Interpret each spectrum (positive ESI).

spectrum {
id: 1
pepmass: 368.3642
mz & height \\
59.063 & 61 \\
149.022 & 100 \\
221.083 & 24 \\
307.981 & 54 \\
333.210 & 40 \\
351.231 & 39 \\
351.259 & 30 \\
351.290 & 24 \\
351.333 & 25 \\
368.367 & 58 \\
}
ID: Unassigned. It comes off at 238 s.

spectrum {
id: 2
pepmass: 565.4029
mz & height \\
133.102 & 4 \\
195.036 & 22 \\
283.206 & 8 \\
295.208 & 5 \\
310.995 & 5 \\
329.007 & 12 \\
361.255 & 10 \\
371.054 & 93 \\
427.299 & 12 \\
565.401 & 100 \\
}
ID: Tentative composition C40H53O2+. Some main peaks are unassigned, so the spectrum may be mixed. It comes off at 267 s.

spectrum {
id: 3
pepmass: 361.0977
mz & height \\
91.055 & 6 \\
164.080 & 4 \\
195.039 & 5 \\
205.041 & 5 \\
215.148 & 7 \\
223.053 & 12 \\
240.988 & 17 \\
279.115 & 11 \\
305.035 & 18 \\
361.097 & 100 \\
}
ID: Losses from the precursor: C4H8 to 305.035. Low-mass fragments fit 91.055 C7H7+. It comes off at 284 s.

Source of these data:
Source: Homo sapiens
Time: baseline before first ECT
Method: QTOF positive mode
Treatment: electroconvulsive therapy
Material: blood plasma
Clinical group: treatment-resistant depression
Title: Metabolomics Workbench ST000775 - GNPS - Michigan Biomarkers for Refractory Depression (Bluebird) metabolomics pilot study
